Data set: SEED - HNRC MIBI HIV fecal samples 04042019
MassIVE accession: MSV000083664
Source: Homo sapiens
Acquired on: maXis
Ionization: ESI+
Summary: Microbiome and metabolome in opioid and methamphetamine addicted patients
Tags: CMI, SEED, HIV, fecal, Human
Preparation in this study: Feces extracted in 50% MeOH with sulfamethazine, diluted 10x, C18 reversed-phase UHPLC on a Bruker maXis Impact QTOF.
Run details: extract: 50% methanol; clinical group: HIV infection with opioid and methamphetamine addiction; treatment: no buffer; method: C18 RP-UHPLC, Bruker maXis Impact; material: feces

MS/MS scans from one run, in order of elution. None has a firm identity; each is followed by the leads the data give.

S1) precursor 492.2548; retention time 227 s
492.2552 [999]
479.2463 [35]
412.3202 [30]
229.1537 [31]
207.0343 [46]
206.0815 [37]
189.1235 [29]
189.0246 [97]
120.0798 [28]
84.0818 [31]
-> Low-mass fragments fit 84.0818 C5H10N+.

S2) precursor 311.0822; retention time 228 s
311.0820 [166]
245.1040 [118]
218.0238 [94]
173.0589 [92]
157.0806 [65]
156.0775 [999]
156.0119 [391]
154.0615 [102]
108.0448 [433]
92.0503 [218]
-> Main product ions: 156.0775 C6H10N3O2+, 156.0119 C6H6NO2S+, 108.0448 C6H6NO+. [M+H]+ of C12H14N4O4S, probably Sulfadimethoxine, COc1cc(NS(=O)(=O)c2ccc(N)cc2)nc(OC)n1. Class: Benzene and substituted derivatives.
Chance of each structure for C12H14N4O4S [M+H]+: Sulfadimethoxine, COc1cc(NS(=O)(=O)c2ccc(N)cc2)nc(OC)n1: 79% | sulphamoprine, COc1cc(OC)nc(NS(=O)(=O)c2ccc(N)cc2)n1: 9% | Sulfadoxine, COc1ncnc(NS(=O)(=O)c2ccc(N)cc2)c1OC: 5% | not listed: 7%

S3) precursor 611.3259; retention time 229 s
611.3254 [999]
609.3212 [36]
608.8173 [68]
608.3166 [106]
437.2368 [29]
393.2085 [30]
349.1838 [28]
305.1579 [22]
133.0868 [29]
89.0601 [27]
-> Low-mass fragments fit 133.0868 C6H13O3+, 89.0601 C4H9O2+.

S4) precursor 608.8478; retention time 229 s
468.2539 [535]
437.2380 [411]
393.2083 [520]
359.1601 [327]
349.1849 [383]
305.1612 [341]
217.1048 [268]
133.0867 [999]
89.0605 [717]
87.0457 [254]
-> Low-mass fragments fit 133.0867 C6H13O3+, 89.0605 C4H9O2+.

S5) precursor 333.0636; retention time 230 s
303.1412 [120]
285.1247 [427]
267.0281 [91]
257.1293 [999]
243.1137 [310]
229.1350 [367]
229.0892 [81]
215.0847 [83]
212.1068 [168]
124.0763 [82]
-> The ion is C12H14N4NaO4S+. This ion alone may not settle the call. Much of the strong signal is not assigned to this ion.

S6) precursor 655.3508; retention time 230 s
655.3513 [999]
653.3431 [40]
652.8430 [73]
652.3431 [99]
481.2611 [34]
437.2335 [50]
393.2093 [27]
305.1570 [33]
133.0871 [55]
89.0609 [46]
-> Low-mass fragments fit 133.0871 C6H13O3+, 89.0609 C4H9O2+.

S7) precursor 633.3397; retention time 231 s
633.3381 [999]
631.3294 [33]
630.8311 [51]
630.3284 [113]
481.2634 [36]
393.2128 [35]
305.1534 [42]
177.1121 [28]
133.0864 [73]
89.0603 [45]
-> Low-mass fragments fit 89.0603 C4H9O2+.

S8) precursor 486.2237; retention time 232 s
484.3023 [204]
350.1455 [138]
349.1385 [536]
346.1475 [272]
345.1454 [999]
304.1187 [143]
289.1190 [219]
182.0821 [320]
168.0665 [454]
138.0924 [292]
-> Low-mass fragments fit 168.0665 C8H10NO3+, 138.0924 C8H12NO+.

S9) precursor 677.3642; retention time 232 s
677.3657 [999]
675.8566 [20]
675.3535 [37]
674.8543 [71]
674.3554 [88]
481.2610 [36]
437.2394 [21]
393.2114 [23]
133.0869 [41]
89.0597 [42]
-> Low-mass fragments fit 133.0869 C6H13O3+, 89.0597 C4H9O2+.

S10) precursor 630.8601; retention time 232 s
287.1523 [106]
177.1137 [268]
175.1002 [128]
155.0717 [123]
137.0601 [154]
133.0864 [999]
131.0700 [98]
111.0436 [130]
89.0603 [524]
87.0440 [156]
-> Low-mass fragments fit 155.0717 C8H11O3+, 133.0864 C6H13O3+, 89.0603 C4H9O2+, 87.0440 C4H7O2+.

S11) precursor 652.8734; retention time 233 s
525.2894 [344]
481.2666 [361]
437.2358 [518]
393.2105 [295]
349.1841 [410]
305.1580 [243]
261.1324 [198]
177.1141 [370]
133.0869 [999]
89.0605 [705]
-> Low-mass fragments fit 133.0869 C6H13O3+, 89.0605 C4H9O2+.

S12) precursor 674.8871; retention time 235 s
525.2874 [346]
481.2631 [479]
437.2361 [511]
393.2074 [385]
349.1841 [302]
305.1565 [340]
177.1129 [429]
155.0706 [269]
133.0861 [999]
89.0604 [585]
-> Low-mass fragments fit 89.0604 C4H9O2+.

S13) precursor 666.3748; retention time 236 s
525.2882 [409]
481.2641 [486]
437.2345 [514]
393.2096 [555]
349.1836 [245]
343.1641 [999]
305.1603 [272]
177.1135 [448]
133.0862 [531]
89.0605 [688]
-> Low-mass fragments fit 89.0605 C4H9O2+.

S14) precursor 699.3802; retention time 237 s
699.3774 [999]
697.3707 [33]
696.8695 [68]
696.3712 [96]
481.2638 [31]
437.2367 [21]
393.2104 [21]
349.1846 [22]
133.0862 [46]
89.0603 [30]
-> Low-mass fragments fit 89.0603 C4H9O2+.

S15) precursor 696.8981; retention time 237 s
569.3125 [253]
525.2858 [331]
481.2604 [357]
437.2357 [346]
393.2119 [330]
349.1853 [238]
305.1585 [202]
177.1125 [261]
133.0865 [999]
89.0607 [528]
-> Low-mass fragments fit 133.0865 C6H13O3+, 89.0607 C4H9O2+.
